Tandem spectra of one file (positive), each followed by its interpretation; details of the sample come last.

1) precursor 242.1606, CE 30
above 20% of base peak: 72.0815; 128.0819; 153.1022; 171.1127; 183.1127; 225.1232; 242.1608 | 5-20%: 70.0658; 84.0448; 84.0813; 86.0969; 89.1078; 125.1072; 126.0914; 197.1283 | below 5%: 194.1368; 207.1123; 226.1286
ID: Tentative formulas, best first: C10H20N5O2+ (87% of fragment height). Small ions: 153.1022 C8H13N2O+, 128.0819 C5H10N3O+, 125.1072 C7H13N2+, 89.1078 C4H13N2+. Elutes at 863 s.

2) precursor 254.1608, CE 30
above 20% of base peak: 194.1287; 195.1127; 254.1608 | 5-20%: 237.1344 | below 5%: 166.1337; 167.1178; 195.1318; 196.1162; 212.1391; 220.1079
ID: [M+H]+ of C11H19N5O2; a weak lead is Verpacamide A, NC(N)=NCCCC1NC(=O)C2CCCN2C1=O or something close to it. Class: Carboxylic acids and derivatives. Elutes at 865 s.
Structure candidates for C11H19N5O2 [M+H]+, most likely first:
Verpacamide A, NC(N)=NCCCC1NC(=O)C2CCCN2C1=O (58%)
other (42%)
Peak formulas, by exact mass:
254.1608: C11H20N5O2+ precursor
237.1344: C11H17N4O2+
212.1391: C10H18N3O2+
195.1127: C10H15N2O2+
194.1287: C10H16N3O+
167.1178: C9H15N2O+
166.1337: C9H16N3+

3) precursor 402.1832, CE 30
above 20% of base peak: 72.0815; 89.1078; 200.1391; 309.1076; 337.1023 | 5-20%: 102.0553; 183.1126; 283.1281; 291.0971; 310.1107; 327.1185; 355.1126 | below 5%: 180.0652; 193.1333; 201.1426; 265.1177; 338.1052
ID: Small ions: 102.0553 C4H8NO2+, 89.1078 C4H13N2+, 72.0815 C4H10N+. Elutes at 866 s.

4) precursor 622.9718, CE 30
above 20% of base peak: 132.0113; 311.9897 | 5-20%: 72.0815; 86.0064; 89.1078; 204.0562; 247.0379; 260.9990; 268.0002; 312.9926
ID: Small ions: 89.1078 C4H13N2+, 72.0815 C4H10N+. Elutes at 872 s.

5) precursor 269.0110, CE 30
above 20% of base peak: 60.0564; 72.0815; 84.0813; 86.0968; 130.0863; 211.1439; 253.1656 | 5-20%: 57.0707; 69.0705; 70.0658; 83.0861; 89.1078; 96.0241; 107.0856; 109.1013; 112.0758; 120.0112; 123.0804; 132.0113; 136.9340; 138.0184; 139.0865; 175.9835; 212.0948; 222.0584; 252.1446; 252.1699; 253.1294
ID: Unassigned. Elutes at 873 s.

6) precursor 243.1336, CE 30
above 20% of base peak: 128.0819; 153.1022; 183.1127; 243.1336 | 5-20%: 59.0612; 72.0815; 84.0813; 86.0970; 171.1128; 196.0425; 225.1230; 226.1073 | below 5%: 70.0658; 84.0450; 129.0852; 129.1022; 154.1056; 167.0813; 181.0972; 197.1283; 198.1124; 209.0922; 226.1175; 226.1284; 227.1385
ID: Ion formula probably C11H19N2O4+. Elutes at 873 s.
Peak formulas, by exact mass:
243.1336: C11H19N2O4+ precursor
226.1073: C11H16NO4+
225.1230: C11H17N2O3+
209.0922: C10H13N2O3+
198.1124: C10H16NO3+
197.1283: C10H17N2O2+
183.1127: C9H15N2O2+
181.0972: C9H13N2O2+
171.1128: C8H15N2O2+
167.0813: C8H11N2O2+
153.1022: C8H13N2O+
129.1022: C6H13N2O+
86.0970: C5H12N+
84.0813: C5H10N+
84.0450: C4H6NO+
72.0815: C4H10N+
70.0658: C4H8N+
59.0612: C2H7N2+

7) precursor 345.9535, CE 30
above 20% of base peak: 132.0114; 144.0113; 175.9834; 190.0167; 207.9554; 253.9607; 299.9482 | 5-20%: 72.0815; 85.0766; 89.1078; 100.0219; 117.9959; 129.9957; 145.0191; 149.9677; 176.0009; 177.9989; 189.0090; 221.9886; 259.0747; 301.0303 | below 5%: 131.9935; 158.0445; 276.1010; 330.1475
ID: Neutral losses: CH2O2 to 299.9482. Small ions: 89.1078 C4H13N2+, 85.0766 C4H9N2+, 72.0815 C4H10N+. Elutes at 874 s.

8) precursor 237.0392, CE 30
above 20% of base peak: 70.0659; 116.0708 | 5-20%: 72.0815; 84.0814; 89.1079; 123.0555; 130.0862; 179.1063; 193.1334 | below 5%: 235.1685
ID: Not annotated. Elutes at 875 s.

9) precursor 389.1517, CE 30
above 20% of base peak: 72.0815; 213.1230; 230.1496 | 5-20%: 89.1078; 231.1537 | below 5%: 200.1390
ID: Small ions: 89.1078 C4H13N2+, 72.0815 C4H10N+. Elutes at 876 s.

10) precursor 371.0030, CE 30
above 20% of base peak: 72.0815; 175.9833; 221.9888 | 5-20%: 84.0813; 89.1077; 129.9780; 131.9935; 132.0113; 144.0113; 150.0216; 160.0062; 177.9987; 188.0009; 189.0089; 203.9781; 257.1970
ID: Tentative formulas, best first: C12H12N4O4PS2+ (84% of fragment height). Small ions: 89.1077 C4H13N2+, 84.0813 C5H10N+, 72.0815 C4H10N+. Elutes at 883 s.

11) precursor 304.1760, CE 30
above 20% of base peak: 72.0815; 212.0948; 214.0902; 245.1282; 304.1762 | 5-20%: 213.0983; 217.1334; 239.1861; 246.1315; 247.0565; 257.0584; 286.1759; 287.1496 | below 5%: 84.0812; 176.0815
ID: Ion formula probably C14H26NO6+. The call may need more than this one scan. Elutes at 902 s.

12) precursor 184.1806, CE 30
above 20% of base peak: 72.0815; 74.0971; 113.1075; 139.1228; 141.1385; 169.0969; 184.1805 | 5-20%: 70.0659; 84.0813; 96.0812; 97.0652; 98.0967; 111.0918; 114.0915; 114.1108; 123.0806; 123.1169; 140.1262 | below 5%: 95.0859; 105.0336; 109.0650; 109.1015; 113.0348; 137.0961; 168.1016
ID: Likely formula C10H21N3 ([M+H]+, ion C10H22N3+). Elutes at 905 s.
Peak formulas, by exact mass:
184.1805: C10H22N3+ precursor
141.1385: C8H17N2+
139.1228: C8H15N2+
123.1169: C9H15+
113.1075: C6H13N2+
111.0918: C6H11N2+
109.1015: C8H13+
98.0967: C6H12N+
96.0812: C6H10N+
95.0859: C7H11+
84.0813: C5H10N+
74.0971: C4H12N+
72.0815: C4H10N+
70.0659: C4H8N+

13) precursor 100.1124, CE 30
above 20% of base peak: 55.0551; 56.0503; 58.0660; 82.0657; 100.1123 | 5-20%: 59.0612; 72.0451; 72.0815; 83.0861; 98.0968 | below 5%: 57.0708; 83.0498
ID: Likely formula C6H13N ([M+H]+, ion C6H14N+). The spectrum may be mixed. Elutes at 918 s.
Peak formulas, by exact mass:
100.1123: C6H14N+ precursor
83.0861: C6H11+
72.0815: C4H10N+
58.0660: C3H8N+
57.0708: C4H9+
56.0503: C3H6N+
55.0551: C4H7+

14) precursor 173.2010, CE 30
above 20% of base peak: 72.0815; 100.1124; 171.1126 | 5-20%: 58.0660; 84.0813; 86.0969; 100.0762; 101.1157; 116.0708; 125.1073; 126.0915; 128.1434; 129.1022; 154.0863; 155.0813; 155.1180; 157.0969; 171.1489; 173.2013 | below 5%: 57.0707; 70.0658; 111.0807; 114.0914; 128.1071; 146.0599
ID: Likely formula C10H24N2 ([M+H]+, ion C10H25N2+). Elutes at 921 s.
Peak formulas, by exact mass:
173.2013: C10H25N2+ precursor
128.1434: C8H18N+
100.1124: C6H14N+
86.0969: C5H12N+
84.0813: C5H10N+
72.0815: C4H10N+
70.0658: C4H8N+
58.0660: C3H8N+
57.0707: C4H9+

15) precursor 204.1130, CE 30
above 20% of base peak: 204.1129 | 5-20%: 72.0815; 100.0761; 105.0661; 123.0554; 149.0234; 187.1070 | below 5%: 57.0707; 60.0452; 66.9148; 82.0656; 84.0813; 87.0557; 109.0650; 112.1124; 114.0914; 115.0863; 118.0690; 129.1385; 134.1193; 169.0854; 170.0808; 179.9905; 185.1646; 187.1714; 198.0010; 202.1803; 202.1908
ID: Tentative formulas, best first: C11H14N3O+ (47% of fragment height). Small ions: 129.1385 C7H17N2+, 123.0554 C6H7N2O+, 112.1124 C7H14N+, 109.0650 C7H9O+, 100.0761 C5H10NO+, 87.0557 C3H7N2O+, 84.0813 C5H10N+, 82.0656 C5H8N+, 72.0815 C4H10N+. Often a marker: 84.0813 (lysine or pipecolate immonium); isomers are possible. Elutes at 946 s.

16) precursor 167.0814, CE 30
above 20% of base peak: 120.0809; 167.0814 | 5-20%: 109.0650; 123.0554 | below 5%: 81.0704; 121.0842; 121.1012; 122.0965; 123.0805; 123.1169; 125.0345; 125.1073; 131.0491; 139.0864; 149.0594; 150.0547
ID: Ion formula C8H11N2O2+; adduct and structure open. The spectrum may be mixed. Elutes at 949 s.

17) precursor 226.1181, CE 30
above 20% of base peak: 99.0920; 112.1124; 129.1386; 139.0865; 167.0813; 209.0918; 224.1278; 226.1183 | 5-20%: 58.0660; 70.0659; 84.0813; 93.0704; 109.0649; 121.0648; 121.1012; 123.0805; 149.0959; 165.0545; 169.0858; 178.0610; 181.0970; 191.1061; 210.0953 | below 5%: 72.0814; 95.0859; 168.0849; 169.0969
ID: Likely formula C10H15N3O3 ([M+H]+, ion C10H16N3O3+). Elutes at 955 s.
Peak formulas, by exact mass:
226.1183: C10H16N3O3+ precursor
209.0918: C10H13N2O3+
181.0970: C9H13N2O2+
178.0610: C8H8N3O2+
169.0969: C8H13N2O2+
167.0813: C8H11N2O2+
165.0545: C9H9O3+
139.0865: C7H11N2O+
123.0805: C8H11O+
121.1012: C9H13+
121.0648: C8H9O+
112.1124: C7H14N+
109.0649: C7H9O+
99.0920: C5H11N2+
95.0859: C7H11+
93.0704: C7H9+
84.0813: C5H10N+
72.0814: C4H10N+
70.0659: C4H8N+
58.0660: C3H8N+

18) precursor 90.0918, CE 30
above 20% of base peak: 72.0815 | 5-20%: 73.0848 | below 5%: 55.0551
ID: Tentatively Dimethylethanolamine, CN(C)CCO (C4H11NO, [M+H]+). Class: Organonitrogen compounds. Elutes at 965 s.
Structure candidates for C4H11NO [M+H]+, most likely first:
Dimethylethanolamine, CN(C)CCO (63%)
other (37%)
Peak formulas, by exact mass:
72.0815: C4H10N+
55.0551: C4H7+

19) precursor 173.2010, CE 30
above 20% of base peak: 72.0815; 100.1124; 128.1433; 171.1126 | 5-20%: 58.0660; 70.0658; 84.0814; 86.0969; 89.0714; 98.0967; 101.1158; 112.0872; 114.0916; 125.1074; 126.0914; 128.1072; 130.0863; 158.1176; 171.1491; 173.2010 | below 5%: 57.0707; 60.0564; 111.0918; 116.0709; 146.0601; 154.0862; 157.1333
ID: Likely formula C10H24N2 ([M+H]+, ion C10H25N2+). Elutes at 988 s.
Peak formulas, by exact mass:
173.2010: C10H25N2+ precursor
128.1433: C8H18N+
100.1124: C6H14N+
86.0969: C5H12N+
84.0814: C5H10N+
72.0815: C4H10N+
70.0658: C4H8N+
58.0660: C3H8N+
57.0707: C4H9+

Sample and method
Source: Mus musculus gut microbiota
Mass spectrometer: Thermo Q Exactive Orbitrap
Time: 24 h
Material: culture medium of fecal microbiota
Dose: 4 g/L
Method: HILIC positive mode
Treatment: 13C-cellulose
Sample: matrix: Media
Dataset: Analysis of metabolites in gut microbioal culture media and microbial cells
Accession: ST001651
